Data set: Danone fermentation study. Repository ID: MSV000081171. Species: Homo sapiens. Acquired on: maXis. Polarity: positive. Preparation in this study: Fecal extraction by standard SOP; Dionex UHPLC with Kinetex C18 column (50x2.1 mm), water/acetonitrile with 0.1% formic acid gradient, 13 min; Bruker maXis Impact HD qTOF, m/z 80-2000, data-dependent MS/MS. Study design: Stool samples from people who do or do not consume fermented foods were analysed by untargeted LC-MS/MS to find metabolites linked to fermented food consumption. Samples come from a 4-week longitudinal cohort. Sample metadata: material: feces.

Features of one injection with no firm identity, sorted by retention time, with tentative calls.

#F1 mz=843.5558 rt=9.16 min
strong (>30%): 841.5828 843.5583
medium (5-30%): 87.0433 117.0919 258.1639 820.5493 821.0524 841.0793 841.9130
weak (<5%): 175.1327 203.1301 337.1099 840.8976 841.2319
Small ions: 87.0433 C4H7O2+.

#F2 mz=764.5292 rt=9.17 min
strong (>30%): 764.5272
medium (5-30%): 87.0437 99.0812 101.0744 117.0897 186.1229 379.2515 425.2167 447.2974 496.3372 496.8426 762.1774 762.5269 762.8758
Small ions: 99.0812 C6H11O+, 87.0437 C4H7O2+.

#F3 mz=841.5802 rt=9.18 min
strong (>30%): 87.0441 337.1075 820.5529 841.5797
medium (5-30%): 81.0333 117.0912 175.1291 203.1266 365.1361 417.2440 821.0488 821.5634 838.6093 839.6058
Small ions: 117.0912 C6H13O2+, 87.0441 C4H7O2+.

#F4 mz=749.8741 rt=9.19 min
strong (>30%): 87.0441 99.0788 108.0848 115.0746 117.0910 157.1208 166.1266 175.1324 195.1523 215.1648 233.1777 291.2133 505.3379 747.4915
Small ions: 117.0910 C6H13O2+, 87.0441 C4H7O2+.

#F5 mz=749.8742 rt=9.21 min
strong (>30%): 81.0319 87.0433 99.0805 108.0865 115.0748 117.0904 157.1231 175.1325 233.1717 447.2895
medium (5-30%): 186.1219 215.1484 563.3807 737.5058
Small ions: 99.0805 C6H11O+, 87.0433 C4H7O2+.

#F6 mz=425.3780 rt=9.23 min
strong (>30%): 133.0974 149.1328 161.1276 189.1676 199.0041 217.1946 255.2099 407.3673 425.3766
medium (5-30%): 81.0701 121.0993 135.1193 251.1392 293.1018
The ion is C30H49O+. Some main peaks are unassigned, so the spectrum may be mixed.

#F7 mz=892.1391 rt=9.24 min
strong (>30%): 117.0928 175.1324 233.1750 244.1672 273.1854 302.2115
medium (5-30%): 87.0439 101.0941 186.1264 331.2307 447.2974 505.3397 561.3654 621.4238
Small ions: 87.0439 C4H7O2+.

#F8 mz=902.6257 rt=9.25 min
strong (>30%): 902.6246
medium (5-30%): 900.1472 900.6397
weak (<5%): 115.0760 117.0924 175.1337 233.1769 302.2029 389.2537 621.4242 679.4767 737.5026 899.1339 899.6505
Small ions: 115.0760 C6H11O2+.

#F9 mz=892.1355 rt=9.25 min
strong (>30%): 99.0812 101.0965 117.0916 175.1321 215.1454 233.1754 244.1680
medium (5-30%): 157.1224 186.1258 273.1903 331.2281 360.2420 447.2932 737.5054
Small ions: 157.1224 C9H17O2+, 117.0916 C6H13O2+, 101.0965 C6H13O+, 99.0812 C6H11O+.

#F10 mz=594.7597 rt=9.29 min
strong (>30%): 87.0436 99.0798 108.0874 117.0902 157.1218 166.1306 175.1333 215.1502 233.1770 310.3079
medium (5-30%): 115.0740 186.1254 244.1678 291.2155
Small ions: 87.0436 C4H7O2+.

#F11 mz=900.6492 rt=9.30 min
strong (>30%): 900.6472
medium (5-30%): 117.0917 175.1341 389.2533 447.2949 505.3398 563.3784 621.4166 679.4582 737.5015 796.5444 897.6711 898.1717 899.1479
Small ions: 117.0917 C6H13O2+.

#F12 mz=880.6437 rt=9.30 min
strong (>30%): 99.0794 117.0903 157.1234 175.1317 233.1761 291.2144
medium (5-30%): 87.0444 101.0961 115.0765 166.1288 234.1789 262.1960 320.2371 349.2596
Small ions: 101.0961 C6H13O+, 87.0444 C4H7O2+.

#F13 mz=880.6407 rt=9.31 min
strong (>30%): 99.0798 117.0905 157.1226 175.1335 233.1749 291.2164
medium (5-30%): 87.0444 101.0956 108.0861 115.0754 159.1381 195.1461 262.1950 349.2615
Small ions: 159.1381 C9H19O2+, 157.1226 C9H17O2+, 115.0754 C6H11O2+, 87.0444 C4H7O2+.

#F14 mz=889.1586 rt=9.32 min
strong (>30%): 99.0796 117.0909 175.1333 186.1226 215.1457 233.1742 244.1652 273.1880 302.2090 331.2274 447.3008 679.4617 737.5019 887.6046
Unassigned.

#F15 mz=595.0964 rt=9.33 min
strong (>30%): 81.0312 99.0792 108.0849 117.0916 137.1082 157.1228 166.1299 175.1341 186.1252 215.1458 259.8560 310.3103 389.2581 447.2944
Small ions: 157.1228 C9H17O2+, 117.0916 C6H13O2+.

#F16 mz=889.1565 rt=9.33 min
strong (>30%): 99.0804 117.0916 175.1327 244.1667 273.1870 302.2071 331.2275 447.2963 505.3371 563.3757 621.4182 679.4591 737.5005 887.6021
Small ions: 117.0916 C6H13O2+, 99.0804 C6H11O+.

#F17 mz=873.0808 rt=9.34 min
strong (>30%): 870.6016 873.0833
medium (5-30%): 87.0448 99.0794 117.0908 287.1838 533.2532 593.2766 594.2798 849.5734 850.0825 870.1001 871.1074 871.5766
Small ions: 87.0448 C4H7O2+.

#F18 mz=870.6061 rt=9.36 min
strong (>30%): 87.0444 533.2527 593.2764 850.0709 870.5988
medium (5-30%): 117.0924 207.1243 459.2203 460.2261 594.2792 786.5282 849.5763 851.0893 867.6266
Small ions: 87.0444 C4H7O2+.

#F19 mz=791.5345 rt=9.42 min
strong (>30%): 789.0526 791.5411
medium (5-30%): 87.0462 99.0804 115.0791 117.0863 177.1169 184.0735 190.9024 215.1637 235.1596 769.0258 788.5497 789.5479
Small ions: 99.0804 C6H11O+.

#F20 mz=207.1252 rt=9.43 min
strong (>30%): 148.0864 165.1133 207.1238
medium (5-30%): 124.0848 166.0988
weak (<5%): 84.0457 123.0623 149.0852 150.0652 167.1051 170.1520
Ion C10H15N4O+, likely [M+H]+ of C10H14N4O; structure open. A better scan would help confirm this.
Peak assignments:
- 148.0864: C8H10N3+ (loss of C2H5NO)
- 150.0652: C7H8N3O+ (loss of C3H7N)
- 165.1133: C8H13N4+ (loss of C2H2O)
- 207.1238: C10H15N4O+ precursor

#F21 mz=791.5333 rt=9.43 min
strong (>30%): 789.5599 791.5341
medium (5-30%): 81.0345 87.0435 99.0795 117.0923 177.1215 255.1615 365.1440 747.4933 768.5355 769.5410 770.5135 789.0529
Small ions: 87.0435 C4H7O2+.

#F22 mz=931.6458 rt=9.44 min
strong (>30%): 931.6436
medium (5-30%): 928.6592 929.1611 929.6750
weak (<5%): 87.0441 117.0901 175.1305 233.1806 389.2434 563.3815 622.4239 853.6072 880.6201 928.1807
Small ions: 87.0441 C4H7O2+.

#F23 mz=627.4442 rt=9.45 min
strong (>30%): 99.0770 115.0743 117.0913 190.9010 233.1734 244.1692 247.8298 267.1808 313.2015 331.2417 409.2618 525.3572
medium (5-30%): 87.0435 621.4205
Small ions: 117.0913 C6H13O2+, 87.0435 C4H7O2+.

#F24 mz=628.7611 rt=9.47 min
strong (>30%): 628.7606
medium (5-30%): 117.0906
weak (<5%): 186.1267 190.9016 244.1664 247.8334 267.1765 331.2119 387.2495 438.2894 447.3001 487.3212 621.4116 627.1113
Likely inorganic or metal-containing ion. A better scan would help confirm this.

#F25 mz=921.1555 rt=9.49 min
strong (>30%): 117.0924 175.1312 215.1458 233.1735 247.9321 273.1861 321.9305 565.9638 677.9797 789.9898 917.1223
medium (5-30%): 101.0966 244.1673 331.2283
Small ions: 101.0966 C6H13O+.

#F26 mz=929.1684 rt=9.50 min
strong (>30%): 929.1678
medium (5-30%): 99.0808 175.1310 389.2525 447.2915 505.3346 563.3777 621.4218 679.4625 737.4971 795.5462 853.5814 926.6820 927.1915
Small ions: 99.0808 C6H11O+.

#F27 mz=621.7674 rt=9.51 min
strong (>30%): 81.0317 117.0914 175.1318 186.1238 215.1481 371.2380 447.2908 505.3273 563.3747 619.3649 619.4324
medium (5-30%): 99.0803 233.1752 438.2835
Small ions: 117.0914 C6H13O2+.

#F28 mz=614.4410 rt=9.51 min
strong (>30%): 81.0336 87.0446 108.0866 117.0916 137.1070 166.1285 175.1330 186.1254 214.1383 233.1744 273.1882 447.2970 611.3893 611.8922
Small ions: 137.1070 C8H13N2+, 117.0916 C6H13O2+, 87.0446 C4H7O2+, 81.0336 C5H5O+.

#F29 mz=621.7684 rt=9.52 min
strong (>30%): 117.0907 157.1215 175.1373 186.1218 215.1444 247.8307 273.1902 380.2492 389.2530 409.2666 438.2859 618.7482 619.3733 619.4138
No annotation.
